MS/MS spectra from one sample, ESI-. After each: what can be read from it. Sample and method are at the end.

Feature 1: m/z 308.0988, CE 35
55.0491 : 5 / 58.0264 : 4 / 59.0137 : 6 (C2H3O2-) / 85.8964 : 5 / 87.0084 : 100 (C3H3O3-) / 89.8824 : 4
98.0609 : 14 (C5H8NO-) / 100.9333 : 5 / 149.9696 : 6 / 149.9772 : 8 / 149.9854 : 9 / 149.9935 : 10
150.0007 : 9 / 151.1759 : 4 / 170.0454 : 11 (C7H8NO4-) / 218.8668 : 6 / 237.9497 : 5 / 272.8159 : 4
Call: [M-H]- of C11H19NO9; best candidate, uncertain: N-acetylneuraminate, CC(=O)NC1C(O)CC(O)(C(=O)O)OC1C(O)C(O)CO. Estimated probability 0.65. Retention time: 7.4 min.
Possible structures for C11H19NO9 [M-H]- (probability): N-acetylneuraminate, CC(=O)NC1C(O)CC(O)(C(=O)O)OC1C(O)C(O)CO, p=65%; Aceneuramic acid, CC(=O)NC(C(O)CC(=O)C(=O)O)C(O)C(O)C(O)CO, p=6%; none of these, p=29%

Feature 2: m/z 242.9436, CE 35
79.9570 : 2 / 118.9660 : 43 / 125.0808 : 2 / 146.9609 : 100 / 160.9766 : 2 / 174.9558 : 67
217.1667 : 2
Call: Likely inorganic or metal-containing ion. A better scan would help confirm this. Estimated probability 0.78. Retention time: 7.3 min.

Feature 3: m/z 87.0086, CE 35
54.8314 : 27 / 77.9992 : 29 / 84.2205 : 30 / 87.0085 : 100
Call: Ion formula C3H3O3-; adduct and structure open. May be an in-source fragment. Retention time: 7.3 min.

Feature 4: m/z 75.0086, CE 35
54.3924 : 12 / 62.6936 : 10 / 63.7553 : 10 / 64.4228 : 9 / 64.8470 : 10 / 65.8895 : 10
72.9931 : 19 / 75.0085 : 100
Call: Ion formula C2H3O3-; adduct and structure open. A better scan would help confirm this. Retention time: 7.3 min.

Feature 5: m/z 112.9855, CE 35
53.6590 : 2 / 56.4877 : 2 / 68.9955 : 100 (CF3-) / 76.6961 : 2 / 84.9906 : 7 (CF3O-) / 97.7526 : 2
110.1809 : 2 / 112.9855 : 3 (C2F3O2- (precursor))
Call: Likely Trifluoroacetic acid, O=C(O)C(F)(F)F (C2HF3O2, [M-H]-). Estimated probability 0.81. Retention time: 7.4 min.
Possible structures for C2HF3O2 [M-H]- (probability): Trifluoroacetic acid, O=C(O)C(F)(F)F, p=81%; none of these, p=19%

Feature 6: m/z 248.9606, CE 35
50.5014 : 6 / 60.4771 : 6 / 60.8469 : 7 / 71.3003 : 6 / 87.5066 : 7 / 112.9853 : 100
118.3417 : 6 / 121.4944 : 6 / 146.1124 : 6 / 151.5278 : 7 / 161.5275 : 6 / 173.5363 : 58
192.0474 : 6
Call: Likely inorganic or metal-containing ion. A better scan would help confirm this. Estimated probability 0.78. Retention time: 7.3 min.

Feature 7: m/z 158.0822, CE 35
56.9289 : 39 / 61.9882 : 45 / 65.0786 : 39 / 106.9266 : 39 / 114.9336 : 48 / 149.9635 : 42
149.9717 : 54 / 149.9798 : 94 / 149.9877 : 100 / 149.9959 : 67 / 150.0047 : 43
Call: Tentative composition C7H12NO3-. A better scan would help confirm this. Some main peaks are unassigned, so the spectrum may be mixed. Retention time: 7.3 min.

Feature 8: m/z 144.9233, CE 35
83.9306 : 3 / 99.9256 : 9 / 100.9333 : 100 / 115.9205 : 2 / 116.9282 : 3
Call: Likely inorganic or metal-containing ion. Estimated probability 0.80. Retention time: 7.3 min.

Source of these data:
Organism: Homo sapiens
Instrument: Thermo Fusion Tribrid Orbitrap
Clinical group: ulcerative colitis
Treatment: before FMT-AID
Material: colon biopsy
Sample metadata: sample source: Biopsy; factor: Pre-FMT; chromatography: Reversed phase; ACQUITY UPLC CSH C18 (100 x 1 mm, 1.7 um)
Data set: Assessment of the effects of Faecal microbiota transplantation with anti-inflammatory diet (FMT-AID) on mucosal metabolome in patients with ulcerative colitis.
